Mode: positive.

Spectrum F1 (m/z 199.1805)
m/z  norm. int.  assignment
199.180  89  precursor
184.123  8
176.000  9
171.117  10
171.080  15
143.085  13
101.108  81  C5H13N2+
100.076  33  C5H10NO+
99.044  10
74.097  100  C4H12N+
-> Likely formula C11H22N2O ([M+H]+, ion C11H23N2O+). RT = 125 s

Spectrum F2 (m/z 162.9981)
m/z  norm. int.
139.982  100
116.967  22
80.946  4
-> Likely inorganic or metal-containing ion. RT = 125 s

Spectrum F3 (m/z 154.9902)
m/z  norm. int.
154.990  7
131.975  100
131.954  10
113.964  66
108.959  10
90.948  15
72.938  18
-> Likely inorganic or metal-containing ion. RT = 105 s

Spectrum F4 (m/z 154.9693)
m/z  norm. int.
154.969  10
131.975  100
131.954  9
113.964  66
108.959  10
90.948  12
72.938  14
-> Likely inorganic or metal-containing ion. RT = 105 s

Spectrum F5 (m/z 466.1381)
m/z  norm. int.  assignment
427.242  7
303.343  12
240.123  53  C12H18NO4+
222.112  15  C12H16NO3+
222.059  8  C11H12NO2S+
195.032  7
166.050  15  C8H8NO3+
162.092  6  C10H12NO+
120.081  100  C8H10N+
103.039  12  C4H7O3+
-> Best ion formula, uncertain: C18H28NO11S+. RT = 113 s.
Chance of each structure for C18H27NO11S [M+H]+: NC(Cc1ccccc1)C(=O)OCC(O)COC1OC(CS(=O)(=O)O)C(O)C(O)C1O (in silico) 14% | none of these 86%

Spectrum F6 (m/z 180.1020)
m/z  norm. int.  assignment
180.102  100  precursor
174.985  5
162.091  4  C10H12NO+
156.967  1
152.107  1  C9H14NO+
152.071  1  C8H10NO2+
137.083  1  C8H11NO+•
122.060  1  C7H8NO+
-> Likely formula C10H13NO2 ([M+H]+, ion C10H14NO2+). RT = 81 s

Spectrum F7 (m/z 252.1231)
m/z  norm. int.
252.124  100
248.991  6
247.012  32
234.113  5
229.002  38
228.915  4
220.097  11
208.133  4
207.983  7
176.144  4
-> The ion is C13H18NO4+. This scan alone may not settle the call. RT = 103 s

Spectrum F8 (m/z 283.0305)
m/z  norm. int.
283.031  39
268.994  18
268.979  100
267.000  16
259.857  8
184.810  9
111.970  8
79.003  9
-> Likely inorganic or metal-containing ion. RT = 126 s

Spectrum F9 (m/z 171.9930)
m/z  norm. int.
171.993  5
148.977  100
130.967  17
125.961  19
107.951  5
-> Likely inorganic or metal-containing ion. RT = 116 s

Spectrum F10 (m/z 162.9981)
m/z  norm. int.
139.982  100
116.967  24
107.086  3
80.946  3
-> Likely inorganic or metal-containing ion. RT = 155 s

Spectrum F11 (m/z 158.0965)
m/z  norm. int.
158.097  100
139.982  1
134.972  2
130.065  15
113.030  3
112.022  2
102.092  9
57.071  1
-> Best ion formula, uncertain: C11H12N+. RT = 106 s

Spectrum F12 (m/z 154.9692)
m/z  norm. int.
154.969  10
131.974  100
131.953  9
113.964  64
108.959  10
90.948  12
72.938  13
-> Likely inorganic or metal-containing ion. RT = 149 s

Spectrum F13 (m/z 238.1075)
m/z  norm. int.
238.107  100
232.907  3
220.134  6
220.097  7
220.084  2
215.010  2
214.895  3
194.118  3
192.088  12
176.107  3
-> The ion is C12H16NO4+. This scan alone may not settle the call. RT = 83 s

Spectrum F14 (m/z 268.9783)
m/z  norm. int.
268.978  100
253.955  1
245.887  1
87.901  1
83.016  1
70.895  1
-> Likely inorganic or metal-containing ion. RT = 122 s

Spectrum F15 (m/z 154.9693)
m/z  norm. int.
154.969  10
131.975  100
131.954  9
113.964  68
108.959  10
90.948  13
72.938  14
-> Likely inorganic or metal-containing ion. RT = 125 s

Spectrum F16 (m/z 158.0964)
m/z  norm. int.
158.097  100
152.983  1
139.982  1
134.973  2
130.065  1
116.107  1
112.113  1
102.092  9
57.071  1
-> Formula: undetermined. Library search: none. RT = 144 s

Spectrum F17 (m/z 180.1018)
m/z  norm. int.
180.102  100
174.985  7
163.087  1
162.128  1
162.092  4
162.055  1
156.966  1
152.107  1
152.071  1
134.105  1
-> Likely formula C10H13NO2 ([M+H]+, ion C10H14NO2+). RT = 120 s

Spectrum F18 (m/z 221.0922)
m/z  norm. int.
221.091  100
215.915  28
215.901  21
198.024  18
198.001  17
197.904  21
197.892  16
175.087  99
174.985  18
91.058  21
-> Likely formula C11H12N2O3 ([M+H]+, ion C11H13N2O3+). RT = 104 s

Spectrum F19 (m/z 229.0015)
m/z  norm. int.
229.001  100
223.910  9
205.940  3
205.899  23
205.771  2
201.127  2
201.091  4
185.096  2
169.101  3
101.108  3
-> Likely inorganic or metal-containing ion. This scan alone may not settle the call. RT = 143 s

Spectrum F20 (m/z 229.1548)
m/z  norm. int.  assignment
229.155  100  precursor
223.909  4
205.899  8
201.127  1
201.091  1
183.149  10  C10H19N2O+
183.113  1  C9H15N2O2+
141.102  1  C7H13N2O+
99.092  5  C5H11N2+
85.065  1  C5H9O+
-> Likely formula C11H20N2O3 ([M+H]+, ion C11H21N2O3+). RT = 82 s

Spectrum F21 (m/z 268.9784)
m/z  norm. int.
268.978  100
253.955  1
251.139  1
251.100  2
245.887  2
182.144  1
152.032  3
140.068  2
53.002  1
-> Likely inorganic or metal-containing ion. This scan alone may not settle the call. RT = 84 s

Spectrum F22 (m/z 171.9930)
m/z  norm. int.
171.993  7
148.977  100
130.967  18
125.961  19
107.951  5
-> Likely inorganic or metal-containing ion. RT = 155 s

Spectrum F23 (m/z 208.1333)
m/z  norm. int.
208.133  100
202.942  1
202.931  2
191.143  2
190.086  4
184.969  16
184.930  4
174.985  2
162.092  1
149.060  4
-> The ion is C12H18NO2+. This scan alone may not settle the call. RT = 139 s

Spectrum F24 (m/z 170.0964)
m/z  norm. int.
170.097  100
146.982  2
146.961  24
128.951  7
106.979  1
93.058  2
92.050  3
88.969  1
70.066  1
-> Best ion formula, uncertain: C12H12N+. RT = 151 s

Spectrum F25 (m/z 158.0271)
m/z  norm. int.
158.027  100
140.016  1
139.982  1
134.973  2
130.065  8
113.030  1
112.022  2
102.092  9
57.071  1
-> Best ion formula, uncertain: C6H8NO2S+. This spectrum alone may not be enough to confirm it. RT = 109 s

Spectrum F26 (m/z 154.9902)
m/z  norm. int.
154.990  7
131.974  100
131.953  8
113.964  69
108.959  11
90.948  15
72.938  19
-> Likely inorganic or metal-containing ion. RT = 85 s

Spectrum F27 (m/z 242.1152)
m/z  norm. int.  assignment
242.115  100  precursor
216.136  5
198.125  83  C12H17NNa+
176.144  33
68.879  3
-> Best ion formula, uncertain: C13H17NNaO2+. RT = 118 s

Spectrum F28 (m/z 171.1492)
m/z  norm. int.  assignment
171.149  100  precursor
156.093  3
148.977  7
146.962  1
143.086  3
125.961  2
125.108  2  C7H13N2+
89.072  18  C3H9N2O+
83.086  2  C6H11+
72.045  7  C3H6NO+
-> Tentatively 3-Cyclohexyl-1,1-dimethylurea, CN(C)C(=O)NC1CCCCC1 (C9H18N2O, [M+H]+). RT = 96 s.
Chance of each structure for C9H18N2O [M+H]+: 3-Cyclohexyl-1,1-dimethylurea, CN(C)C(=O)NC1CCCCC1 56% | none of these 44%

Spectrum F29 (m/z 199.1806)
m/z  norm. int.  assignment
199.180  100  precursor
181.134  50
181.097  12
176.000  10
171.081  22
163.086  16
143.086  14
109.076  12  C6H9N2+
100.076  36  C5H10NO+
74.097  100  C4H12N+
-> Likely formula C11H22N2O ([M+H]+, ion C11H23N2O+). This scan alone may not settle the call. RT = 83 s.
Chance of each structure for C11H22N2O [M+H]+: 3-cyclohexyl-1,1-diethylurea, CCN(CC)C(=O)NC1CCCCC1 12% | none of these 88%

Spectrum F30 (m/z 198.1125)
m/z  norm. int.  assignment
198.113  100  precursor
180.102  32  C10H14NO2+
179.991  2
174.985  45
156.975  2
152.107  2  C9H14NO+
152.071  3  C8H10NO2+
140.071  8  C7H10NO2+
110.097  8  C7H12N+
96.081  17  C6H10N+
-> Likely formula C10H15NO3 ([M+H]+, ion C10H16NO3+). RT = 100 s

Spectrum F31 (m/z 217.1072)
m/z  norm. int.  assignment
217.106  100  precursor
194.944  8
193.948  19
189.092  6
189.054  7
173.081  10  C8H13O4+
155.070  93  C8H11O3+
129.055  13  C6H9O3+
111.044  13  C6H7O2+
83.050  6  C5H7O+
-> Likely formula C10H16O5 ([M+H]+, ion C10H17O5+). RT = 128 s.
Chance of each structure: Lactone G (AA-DEG), O=C1CCCCC(=O)OCCOCCO1 as [M+H]+ 30% | bis(2-hydroxyethyl) hexanedioate, O=C(CCCCC(=O)OCCO)OCCO as [M+H-H2O]+ 20% | none of these 50%

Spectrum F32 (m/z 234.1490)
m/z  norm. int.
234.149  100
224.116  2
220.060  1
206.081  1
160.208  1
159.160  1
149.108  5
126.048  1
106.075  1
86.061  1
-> Best ion formula, uncertain: C14H20NO2+. RT = 135 s

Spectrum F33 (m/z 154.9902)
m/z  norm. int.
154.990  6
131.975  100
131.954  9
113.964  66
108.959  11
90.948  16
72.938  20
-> Likely inorganic or metal-containing ion. RT = 127 s

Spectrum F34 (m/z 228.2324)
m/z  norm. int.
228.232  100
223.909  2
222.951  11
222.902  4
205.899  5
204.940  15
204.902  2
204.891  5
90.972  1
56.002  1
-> Likely inorganic or metal-containing ion. RT = 106 s

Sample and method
Listed for the study as a whole: Synechococcus, environmental samples
Acquired on: Orbitrap QExactive HF
Preparation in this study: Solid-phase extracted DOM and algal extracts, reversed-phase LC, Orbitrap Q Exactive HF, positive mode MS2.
Material: algal extract
Title: DOM Interlab-LCMS 2021 - lab15
